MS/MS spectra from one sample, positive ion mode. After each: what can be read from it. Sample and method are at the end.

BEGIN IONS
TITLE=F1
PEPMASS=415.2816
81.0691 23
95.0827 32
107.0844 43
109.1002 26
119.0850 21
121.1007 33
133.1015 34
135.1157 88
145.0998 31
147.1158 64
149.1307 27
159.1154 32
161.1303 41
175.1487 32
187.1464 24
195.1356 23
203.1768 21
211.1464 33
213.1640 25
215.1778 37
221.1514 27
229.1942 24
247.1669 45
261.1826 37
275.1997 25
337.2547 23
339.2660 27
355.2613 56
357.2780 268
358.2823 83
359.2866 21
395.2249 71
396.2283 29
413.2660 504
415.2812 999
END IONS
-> Ion formula C24H40NaO4+; adduct and structure open. Eluted at 5.9 min.

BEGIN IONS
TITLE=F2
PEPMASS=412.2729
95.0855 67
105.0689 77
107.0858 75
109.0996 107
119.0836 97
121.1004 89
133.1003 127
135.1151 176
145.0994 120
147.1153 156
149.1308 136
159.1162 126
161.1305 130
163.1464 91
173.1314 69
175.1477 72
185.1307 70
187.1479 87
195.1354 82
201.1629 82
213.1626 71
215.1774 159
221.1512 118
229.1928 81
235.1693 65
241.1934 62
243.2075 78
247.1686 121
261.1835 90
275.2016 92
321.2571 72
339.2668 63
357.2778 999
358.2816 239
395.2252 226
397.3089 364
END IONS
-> Low-mass fragments fit 173.1314 C13H17+, 163.1464 C12H19+, 161.1305 C12H17+, 159.1162 C12H15+, 149.1308 C11H17+, 147.1153 C11H15+, 145.0994 C11H13+, 135.1151 C10H15+, 133.1003 C10H13+, 121.1004 C9H13+, 109.0996 C8H13+, 105.0689 C8H9+, 95.0855 C7H11+. Eluted at 5.9 min.

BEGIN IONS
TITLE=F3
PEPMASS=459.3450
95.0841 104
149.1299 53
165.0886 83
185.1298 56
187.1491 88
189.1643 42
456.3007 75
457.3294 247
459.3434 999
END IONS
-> Ion formula C29H47O4+; adduct and structure open. A better scan would help confirm this. Eluted at 6.0 min.

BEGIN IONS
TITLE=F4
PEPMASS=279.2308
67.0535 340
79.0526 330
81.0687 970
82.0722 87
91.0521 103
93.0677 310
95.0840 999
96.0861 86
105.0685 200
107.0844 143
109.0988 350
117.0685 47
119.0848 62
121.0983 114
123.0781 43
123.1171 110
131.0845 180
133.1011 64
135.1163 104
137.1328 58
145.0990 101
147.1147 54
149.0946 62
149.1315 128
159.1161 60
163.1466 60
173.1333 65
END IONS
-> Likely the lipid FA 18:3 (C18H30O2, [M+H]+). Estimated probability 0.81. Eluted at 6.4 min.
Annotated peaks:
- m/z 67.0535 C5H7+
- m/z 79.0526 C6H7+
- m/z 81.0687 C6H9+
- m/z 95.0840 C7H11+
- m/z 105.0685 C8H9+
- m/z 107.0844 C8H11+
- m/z 117.0685 C9H9+
- m/z 119.0848 C9H11+
- m/z 131.0845 C10H11+
- m/z 135.1163 C10H15+
- m/z 145.0990 C11H13+
- m/z 147.1147 C11H15+
- m/z 149.0946 C10H13O+
- m/z 149.1315 C11H17+
- m/z 163.1466 C12H19+

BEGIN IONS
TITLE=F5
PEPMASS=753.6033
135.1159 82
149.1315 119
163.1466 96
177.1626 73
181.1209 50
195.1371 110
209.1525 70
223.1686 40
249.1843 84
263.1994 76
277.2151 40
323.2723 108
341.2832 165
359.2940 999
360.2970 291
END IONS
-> Ion formula C48H81O6+; adduct and structure open. Eluted at 6.8 min.

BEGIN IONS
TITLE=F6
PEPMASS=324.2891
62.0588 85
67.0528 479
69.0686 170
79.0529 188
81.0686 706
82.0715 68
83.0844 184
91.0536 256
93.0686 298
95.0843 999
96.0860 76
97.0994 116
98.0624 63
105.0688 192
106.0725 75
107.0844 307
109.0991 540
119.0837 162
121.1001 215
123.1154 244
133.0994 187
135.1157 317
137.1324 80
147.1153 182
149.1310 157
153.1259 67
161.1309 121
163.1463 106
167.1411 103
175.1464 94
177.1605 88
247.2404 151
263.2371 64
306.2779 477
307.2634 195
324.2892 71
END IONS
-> Likely formula C20H37NO2 ([M+H]+, ion C20H38NO2+). Estimated probability 0.97. Eluted at 7.1 min.
Annotated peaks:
- m/z 62.0588 C2H8NO+
- m/z 67.0528 C5H7+
- m/z 69.0686 C5H9+
- m/z 79.0529 C6H7+
- m/z 81.0686 C6H9+
- m/z 83.0844 C6H11+
- m/z 91.0536 C7H7+
- m/z 93.0686 C7H9+
- m/z 95.0843 C7H11+
- m/z 97.0994 C7H13+
- m/z 105.0688 C8H9+
- m/z 107.0844 C8H11+
- m/z 119.0837 C9H11+
- m/z 121.1001 C9H13+
- m/z 123.1154 C9H15+
- m/z 133.0994 C10H13+
- m/z 135.1157 C10H15+
- m/z 147.1153 C11H15+
- m/z 149.1310 C11H17+
- m/z 153.1259 C10H17O+
- m/z 161.1309 C12H17+
- m/z 163.1463 C12H19+
- m/z 167.1411 C11H19O+
- m/z 175.1464 C13H19+
- m/z 247.2404 C18H31+ (C2H7NO2 lost)
- m/z 306.2779 C20H36NO+ (H2O lost)
- m/z 324.2892 C20H38NO2+ precursor

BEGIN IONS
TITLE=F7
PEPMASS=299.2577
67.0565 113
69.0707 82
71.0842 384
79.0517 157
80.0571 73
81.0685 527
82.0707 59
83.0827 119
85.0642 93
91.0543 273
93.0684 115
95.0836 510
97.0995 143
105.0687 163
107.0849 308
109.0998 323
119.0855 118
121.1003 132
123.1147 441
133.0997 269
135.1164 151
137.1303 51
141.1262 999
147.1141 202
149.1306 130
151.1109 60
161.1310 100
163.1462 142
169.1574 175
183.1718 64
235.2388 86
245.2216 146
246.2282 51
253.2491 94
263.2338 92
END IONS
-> Tentatively 10-Oxooctadecanoic acid, CCCCCCCCC(=O)CCCCCCCCC(=O)O (C18H34O3, [M+H]+). Likely class: Fatty Acyls. Estimated probability 0.65. Eluted at 7.1 min.
Ranked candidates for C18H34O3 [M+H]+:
- 10-Oxooctadecanoic acid, CCCCCCCCC(=O)CCCCCCCCC(=O)O: 0.65
- other: 0.35
Annotated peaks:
- m/z 71.0842 C5H11+
- m/z 81.0685 C6H9+
- m/z 85.0642 C5H9O+
- m/z 91.0543 C7H7+
- m/z 93.0684 C7H9+
- m/z 97.0995 C7H13+
- m/z 105.0687 C8H9+
- m/z 107.0849 C8H11+
- m/z 109.0998 C8H13+
- m/z 121.1003 C9H13+
- m/z 133.0997 C10H13+
- m/z 135.1164 C10H15+
- m/z 137.1303 C10H17+
- m/z 141.1262 C9H17O+
- m/z 149.1306 C11H17+
- m/z 151.1109 C10H15O+
- m/z 161.1310 C12H17+
- m/z 163.1462 C12H19+
- m/z 169.1574 C11H21O+
- m/z 183.1718 C12H23O+
- m/z 235.2388 C17H31+ (CH2O2 + H2O lost)
- m/z 253.2491 C17H33O+ (CH2O2 lost)
- m/z 263.2338 C18H31O+ (2 H2O lost)

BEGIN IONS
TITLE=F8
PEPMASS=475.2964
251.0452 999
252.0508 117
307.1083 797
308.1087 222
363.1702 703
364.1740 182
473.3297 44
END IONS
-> Likely formula C28H43O4P ([M+H]+, ion C28H44O4P+). Likely class: Organic phosphoric acids and derivatives. Estimated probability 0.90. Eluted at 7.7 min.
Ranked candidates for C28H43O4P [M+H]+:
- bis(2,4-ditert-butylphenyl) hydrogen phosphate, CC(C)(C)c1ccc(OP(=O)(O)Oc2ccc(C(C)(C)C)cc2C(C)(C)C)c(C(C)(C)C)c1: 0.30
- bis(2,6-ditert-butylphenyl) hydrogen phosphate, CC(C)(C)c1cccc(C(C)(C)C)c1OP(=O)(O)Oc1c(C(C)(C)C)cccc1C(C)(C)C: 0.07
- CC(C)(C)CC(C)(C)c1ccc(OP(=O)(O)Oc2ccc(C(C)(C)CC(C)(C)C)cc2)cc1: 0.04
- bis(3,5-ditert-butylphenyl) hydrogen phosphate, CC(C)(C)c1cc(OP(=O)(O)Oc2cc(C(C)(C)C)cc(C(C)(C)C)c2)cc(C(C)(C)C)c1: 0.03
- other: 0.56
Annotated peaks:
- m/z 251.0452 C12H12O4P+
- m/z 307.1083 C16H20O4P+
- m/z 363.1702 C20H28O4P+

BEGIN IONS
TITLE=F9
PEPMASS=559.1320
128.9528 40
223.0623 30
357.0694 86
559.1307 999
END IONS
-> Reads as siloxane background ion. A better scan would help confirm this. Estimated probability 0.93. Eluted at 8.2 min.

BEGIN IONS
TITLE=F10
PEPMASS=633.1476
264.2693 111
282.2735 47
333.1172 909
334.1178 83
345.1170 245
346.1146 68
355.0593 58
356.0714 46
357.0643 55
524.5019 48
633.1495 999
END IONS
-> Reads as siloxane background ion. A better scan would help confirm this. Estimated probability 0.93. Eluted at 8.8 min.

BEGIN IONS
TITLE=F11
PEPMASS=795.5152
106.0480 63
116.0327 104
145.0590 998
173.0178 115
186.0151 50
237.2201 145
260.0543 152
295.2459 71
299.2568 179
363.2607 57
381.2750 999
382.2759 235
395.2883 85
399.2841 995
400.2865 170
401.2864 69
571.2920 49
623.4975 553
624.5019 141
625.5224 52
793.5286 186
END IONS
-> Low-mass fragments fit 145.0590 C5H9N2O3+, 116.0327 C4H6NO3+, 106.0480 C3H8NO3+. Eluted at 9.0 min.

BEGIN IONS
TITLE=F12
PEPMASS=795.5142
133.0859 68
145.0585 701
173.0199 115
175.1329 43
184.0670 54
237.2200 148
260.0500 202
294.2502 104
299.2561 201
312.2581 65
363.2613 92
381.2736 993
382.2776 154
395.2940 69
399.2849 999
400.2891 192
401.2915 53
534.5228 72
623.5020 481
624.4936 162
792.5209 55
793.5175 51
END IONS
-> Ion formula probably C42H77NaO10P+. Another ion of the same compound would help confirm this. Estimated probability 0.62. Eluted at 9.0 min.
Annotated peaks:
- m/z 237.2200 C16H29O+
- m/z 299.2561 C18H35O3+

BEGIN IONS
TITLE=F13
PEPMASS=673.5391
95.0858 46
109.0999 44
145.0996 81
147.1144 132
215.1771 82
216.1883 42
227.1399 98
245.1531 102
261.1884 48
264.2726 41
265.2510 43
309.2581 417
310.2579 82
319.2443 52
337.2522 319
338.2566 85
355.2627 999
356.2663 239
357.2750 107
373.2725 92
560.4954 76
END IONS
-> Ion formula C42H73O6+; adduct and structure open. A better scan would help confirm this. Eluted at 9.3 min.

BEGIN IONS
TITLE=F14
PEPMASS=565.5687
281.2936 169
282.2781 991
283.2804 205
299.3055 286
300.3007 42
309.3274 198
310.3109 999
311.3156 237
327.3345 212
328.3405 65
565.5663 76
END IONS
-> Ion formula probably C36H73N2O2+. The call may need more than this one scan. Eluted at 9.4 min.

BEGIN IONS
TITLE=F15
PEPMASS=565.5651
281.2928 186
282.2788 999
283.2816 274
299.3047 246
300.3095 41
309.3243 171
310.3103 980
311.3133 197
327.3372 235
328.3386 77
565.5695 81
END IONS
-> Ion formula probably C36H73N2O2+. The call may need more than this one scan. Eluted at 9.4 min.

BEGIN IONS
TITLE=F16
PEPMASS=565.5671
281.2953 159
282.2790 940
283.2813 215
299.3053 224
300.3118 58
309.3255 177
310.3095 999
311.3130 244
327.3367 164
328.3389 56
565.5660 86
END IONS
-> Ion formula probably C36H73N2O2+. The call may need more than this one scan. Eluted at 9.5 min.

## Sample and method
Source: Homo sapiens
MS platform: maXis
Preparation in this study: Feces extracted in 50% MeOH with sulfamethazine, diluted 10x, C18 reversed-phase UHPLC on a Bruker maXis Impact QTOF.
Material: feces
Treatment: no buffer
Extract: 50% methanol
Method: C18 RP-UHPLC, Bruker maXis Impact
Clinical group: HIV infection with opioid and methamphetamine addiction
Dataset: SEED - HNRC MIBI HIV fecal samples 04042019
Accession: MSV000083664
